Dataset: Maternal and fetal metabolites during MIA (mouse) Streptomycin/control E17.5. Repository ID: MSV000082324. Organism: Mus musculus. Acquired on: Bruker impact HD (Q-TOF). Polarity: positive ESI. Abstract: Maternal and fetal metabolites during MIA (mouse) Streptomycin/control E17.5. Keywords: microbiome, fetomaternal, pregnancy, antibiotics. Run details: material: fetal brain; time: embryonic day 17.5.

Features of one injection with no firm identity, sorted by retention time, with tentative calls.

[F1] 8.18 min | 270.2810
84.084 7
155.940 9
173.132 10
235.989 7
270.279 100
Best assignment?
Best ion formula, uncertain: C17H36NO+. This scan alone may not settle the call.

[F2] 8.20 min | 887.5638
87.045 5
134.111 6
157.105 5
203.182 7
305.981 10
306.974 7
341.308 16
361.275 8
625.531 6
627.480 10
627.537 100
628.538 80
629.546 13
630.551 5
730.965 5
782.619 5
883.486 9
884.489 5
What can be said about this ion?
Likely the lipid PI 38:4 (C47H83O13P, [M+H]+).
Annotated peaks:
87.045 C4H7O2+
203.182 C15H23+
341.308 C21H41O3+
361.275 C23H37O3+
625.531 C38H74O4P+
627.480 C36H68O6P+
627.537 C41H71O4+

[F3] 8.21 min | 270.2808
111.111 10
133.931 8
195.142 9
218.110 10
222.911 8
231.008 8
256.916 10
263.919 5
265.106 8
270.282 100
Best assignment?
Best ion formula, uncertain: C17H36NO+. This scan alone may not settle the call.

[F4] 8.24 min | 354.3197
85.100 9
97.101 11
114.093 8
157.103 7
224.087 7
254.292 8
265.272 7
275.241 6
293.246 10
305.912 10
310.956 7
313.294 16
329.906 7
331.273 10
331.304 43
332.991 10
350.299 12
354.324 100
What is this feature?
Small ions: 157.103 C12H13+, 114.093 C6H12NO+, 97.101 C7H13+. No confident formula. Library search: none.

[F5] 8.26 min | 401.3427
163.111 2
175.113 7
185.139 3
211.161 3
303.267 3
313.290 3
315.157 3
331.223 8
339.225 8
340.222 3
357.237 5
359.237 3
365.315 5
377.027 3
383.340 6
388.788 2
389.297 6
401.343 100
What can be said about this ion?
Best ion formula, uncertain: C27H45O2+.

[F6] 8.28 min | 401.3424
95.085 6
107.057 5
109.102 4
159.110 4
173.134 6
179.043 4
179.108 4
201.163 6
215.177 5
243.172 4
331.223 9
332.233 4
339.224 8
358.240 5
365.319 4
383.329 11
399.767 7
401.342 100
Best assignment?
The ion is C27H45O2+.

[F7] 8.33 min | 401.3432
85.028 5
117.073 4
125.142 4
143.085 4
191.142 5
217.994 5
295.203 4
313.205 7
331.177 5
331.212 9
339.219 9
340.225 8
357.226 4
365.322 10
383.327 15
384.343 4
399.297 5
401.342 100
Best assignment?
Best ion formula, uncertain: C27H45O2+.

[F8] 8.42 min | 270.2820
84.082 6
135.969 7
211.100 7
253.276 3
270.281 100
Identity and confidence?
Best ion formula, uncertain: C17H36NO+. This scan alone may not settle the call.

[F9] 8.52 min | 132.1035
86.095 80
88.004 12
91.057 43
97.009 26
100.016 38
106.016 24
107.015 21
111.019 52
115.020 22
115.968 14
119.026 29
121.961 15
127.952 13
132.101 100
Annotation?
The ion is C6H14NO2+. This scan alone may not settle the call.

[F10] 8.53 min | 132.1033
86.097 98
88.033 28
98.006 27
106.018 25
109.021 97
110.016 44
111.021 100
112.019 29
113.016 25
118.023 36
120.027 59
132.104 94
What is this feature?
The ion is C6H14NO2+. Some main peaks are unassigned, so the spectrum may be mixed.

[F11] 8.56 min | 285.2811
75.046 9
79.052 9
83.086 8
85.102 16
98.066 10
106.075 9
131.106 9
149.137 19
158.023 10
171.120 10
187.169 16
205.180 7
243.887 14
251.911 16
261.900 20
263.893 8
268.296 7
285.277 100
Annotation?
Small ions: 85.102 C6H13+, 83.086 C6H11+. No confident formula. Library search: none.

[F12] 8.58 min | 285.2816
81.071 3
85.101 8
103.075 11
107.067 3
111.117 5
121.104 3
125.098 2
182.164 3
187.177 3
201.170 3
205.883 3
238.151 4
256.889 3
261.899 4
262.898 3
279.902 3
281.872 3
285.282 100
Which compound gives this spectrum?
Best ion formula, uncertain: C18H37O2+. This scan alone may not settle the call.

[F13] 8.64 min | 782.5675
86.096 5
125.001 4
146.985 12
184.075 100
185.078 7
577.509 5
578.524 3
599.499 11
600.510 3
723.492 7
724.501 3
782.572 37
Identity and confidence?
Best ion formula, uncertain: C42H82NNaO8P+.
Annotated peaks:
86.096 C5H12N+
146.985 C4H4O4P+
723.492 C39H73NaO8P+ (loss of C3H9N)
782.572 C42H82NNaO8P+ precursor

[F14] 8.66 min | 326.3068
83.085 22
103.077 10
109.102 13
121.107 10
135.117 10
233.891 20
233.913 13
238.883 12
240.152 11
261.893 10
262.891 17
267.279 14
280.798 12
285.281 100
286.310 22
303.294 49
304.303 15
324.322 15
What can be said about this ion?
The ion is C20H40NO2+. Some main peaks are unassigned, so the spectrum may be mixed.

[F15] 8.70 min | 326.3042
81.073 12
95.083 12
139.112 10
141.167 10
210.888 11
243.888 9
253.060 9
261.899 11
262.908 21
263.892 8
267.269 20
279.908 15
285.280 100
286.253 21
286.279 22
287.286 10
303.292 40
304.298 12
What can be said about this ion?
The ion is C20H40NO2+. This scan alone may not settle the call. Some main peaks are unassigned, so the spectrum may be mixed.

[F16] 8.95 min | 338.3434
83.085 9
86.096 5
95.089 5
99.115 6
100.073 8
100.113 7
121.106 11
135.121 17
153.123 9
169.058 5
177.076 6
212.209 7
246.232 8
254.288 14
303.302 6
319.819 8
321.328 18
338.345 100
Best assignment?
Best ion formula, uncertain: C22H44NO+.

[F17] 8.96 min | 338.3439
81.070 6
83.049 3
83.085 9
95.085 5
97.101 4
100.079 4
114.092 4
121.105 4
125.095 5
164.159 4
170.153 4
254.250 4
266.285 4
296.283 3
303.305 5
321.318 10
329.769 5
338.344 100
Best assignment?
A weak lead: FA 22:1 amide, C22H43NO, [M+H]+.
Annotated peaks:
81.070 C6H9+
83.049 C5H7O+
83.085 C6H11+
95.085 C7H11+
97.101 C7H13+
114.092 C6H12NO+
254.250 C16H32NO+ (loss of C6H12)
266.285 C18H36N+ (loss of C4H8O)
303.305 C22H39+ (loss of H2O + NH3)
321.318 C22H41O+ (loss of NH3)
338.344 C22H44NO+ precursor

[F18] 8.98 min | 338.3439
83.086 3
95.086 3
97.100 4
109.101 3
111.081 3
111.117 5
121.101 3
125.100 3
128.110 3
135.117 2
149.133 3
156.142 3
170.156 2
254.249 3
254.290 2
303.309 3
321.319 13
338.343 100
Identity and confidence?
A weak lead: FA 22:1 amide, C22H43NO, [M+H]+.
Annotated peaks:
83.086 C6H11+
95.086 C7H11+
109.101 C8H13+
111.081 C7H11O+
111.117 C8H15+
121.101 C9H13+
135.117 C10H15+
149.133 C11H17+
170.156 C10H20NO+
254.249 C16H32NO+ (loss of C6H12)
321.319 C22H41O+ (loss of NH3)
338.343 C22H44NO+ precursor

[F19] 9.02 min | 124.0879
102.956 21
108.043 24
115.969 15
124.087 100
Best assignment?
Best ion formula, uncertain: C6H10N3+. This scan alone may not settle the call.

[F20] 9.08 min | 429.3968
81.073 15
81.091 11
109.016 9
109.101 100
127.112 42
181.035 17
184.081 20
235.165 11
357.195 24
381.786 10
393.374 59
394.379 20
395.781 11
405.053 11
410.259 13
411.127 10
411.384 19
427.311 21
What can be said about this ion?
Best ion formula, uncertain: C26H53O4+.
Annotated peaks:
109.101 C8H13+
127.112 C8H15O+
393.374 C26H49O2+ (loss of 2 H2O)
411.384 C26H51O3+ (loss of H2O)

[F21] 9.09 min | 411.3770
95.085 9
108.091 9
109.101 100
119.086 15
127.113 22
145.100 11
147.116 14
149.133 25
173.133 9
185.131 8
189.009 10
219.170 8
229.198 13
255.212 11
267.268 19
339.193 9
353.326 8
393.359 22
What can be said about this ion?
Small ions: 173.133 C13H17+, 149.133 C11H17+, 127.113 C8H15O+, 119.086 C9H11+. Candidate ion formulas, none certain: C28H47N2+ (score 0.11, explains 47%). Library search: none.

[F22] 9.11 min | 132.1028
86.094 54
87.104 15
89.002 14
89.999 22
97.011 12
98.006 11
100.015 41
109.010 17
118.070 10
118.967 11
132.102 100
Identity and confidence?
Likely formula C6H13NO2 ([M+H]+, ion C6H14NO2+).

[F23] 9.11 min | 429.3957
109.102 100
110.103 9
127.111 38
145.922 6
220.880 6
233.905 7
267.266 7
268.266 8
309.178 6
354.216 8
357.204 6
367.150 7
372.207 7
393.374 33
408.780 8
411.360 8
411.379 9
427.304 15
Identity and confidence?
Best ion formula, uncertain: C26H53O4+.
Annotated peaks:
109.102 C8H13+
127.111 C8H15O+
393.374 C26H49O2+ (loss of 2 H2O)

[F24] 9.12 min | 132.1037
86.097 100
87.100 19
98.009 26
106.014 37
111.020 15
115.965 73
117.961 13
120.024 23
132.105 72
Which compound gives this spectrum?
Mass differences fit CH2O2 to 86.097. Small ions: 86.097 C5H12N+. Commonly read as 86.097 (leucine or isoleucine immonium), though other structures fit. No confident formula. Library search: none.

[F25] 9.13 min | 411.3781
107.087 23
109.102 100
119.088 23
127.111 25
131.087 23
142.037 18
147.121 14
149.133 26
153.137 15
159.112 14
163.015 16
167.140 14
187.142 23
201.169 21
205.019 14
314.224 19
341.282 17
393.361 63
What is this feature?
Small ions: 149.133 C11H17+, 131.087 C10H11+, 109.102 C8H13+, 107.087 C8H11+. No confident formula. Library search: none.
